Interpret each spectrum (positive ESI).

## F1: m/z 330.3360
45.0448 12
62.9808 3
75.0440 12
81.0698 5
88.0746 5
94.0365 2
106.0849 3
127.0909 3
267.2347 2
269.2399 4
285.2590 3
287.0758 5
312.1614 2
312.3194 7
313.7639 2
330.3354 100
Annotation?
By mass alone: 88.0746 C4H10NO+, 81.0698 C6H9+, 75.0440 C3H7O2+. No confident formula. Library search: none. Eluted at 10.7 min.

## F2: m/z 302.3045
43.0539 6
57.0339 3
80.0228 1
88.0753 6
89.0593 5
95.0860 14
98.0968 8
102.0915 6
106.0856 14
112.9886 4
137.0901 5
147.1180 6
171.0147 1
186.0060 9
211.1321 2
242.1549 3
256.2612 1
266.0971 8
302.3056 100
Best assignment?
Fragments: 106.0856 C4H12NO2+, 102.0915 C5H12NO+, 98.0968 C6H12N+, 95.0860 C7H11+, 88.0753 C4H10NO+, 43.0539 C3H7+. Ion formula probably C18H40NO2+. Eluted at 11.4 min.
Ranked candidates for C18H36O2 [M+NH4]+: stearic acid, CCCCCCCCCCCCCCCCCC(=O)O (0.30); something else (0.70)

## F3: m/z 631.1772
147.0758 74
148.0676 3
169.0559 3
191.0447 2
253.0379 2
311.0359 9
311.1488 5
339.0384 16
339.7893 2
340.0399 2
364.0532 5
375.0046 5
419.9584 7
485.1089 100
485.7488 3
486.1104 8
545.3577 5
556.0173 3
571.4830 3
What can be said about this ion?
By mass alone: 147.0758 C5H11N2O3+. Ranked ion formulas (unconfirmed): C29H31N2O14+ (score 0.09, explains 76%). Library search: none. Eluted at 12.0 min.

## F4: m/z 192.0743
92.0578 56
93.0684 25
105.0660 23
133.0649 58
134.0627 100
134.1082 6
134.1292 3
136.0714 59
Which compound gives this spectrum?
Ion formula C7H11N3NaO2+; adduct and structure open. Another ion of the same compound would help confirm this. Eluted at 12.1 min.

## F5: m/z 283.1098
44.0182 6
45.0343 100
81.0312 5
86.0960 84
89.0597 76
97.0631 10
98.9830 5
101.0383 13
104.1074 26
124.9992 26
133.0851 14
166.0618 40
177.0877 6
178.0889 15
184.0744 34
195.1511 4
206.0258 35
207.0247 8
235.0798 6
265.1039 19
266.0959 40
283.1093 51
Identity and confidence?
By mass alone: 89.0597 C4H9O2+, 86.0960 C5H12N+, 45.0343 C2H5O+. Often a marker: 89.0597 (polyethylene glycol unit); isomers are possible. No confident formula. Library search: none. Eluted at 12.1 min.

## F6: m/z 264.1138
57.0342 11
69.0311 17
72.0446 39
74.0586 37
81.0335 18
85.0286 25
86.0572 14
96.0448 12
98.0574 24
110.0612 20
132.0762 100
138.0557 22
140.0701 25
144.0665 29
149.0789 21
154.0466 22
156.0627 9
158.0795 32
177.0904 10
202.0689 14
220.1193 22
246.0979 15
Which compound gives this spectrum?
By mass alone: 96.0448 C5H6NO+, 72.0446 C3H6NO+, 57.0342 C3H5O+. No confident formula. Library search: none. Eluted at 12.5 min.

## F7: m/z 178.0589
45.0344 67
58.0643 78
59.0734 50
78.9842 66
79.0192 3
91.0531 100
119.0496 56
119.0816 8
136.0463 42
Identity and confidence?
Ion formula C6H9N3NaO2+; adduct and structure open. Another ion of the same compound would help confirm this. Eluted at 13.0 min.

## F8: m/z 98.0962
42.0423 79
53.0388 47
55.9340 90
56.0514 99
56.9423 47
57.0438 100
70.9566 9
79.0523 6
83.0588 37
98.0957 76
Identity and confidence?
Precursor loses C2H7N to 53.0388. Ion formula C6H12N+; adduct and structure open. Some main peaks are unassigned, so the spectrum may be mixed. Eluted at 13.2 min.

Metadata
Organism or sample type: Homo sapiens
Acquired on: 6545 Q-TOF LC/MS
Dose: 2 uL injection
Dataset: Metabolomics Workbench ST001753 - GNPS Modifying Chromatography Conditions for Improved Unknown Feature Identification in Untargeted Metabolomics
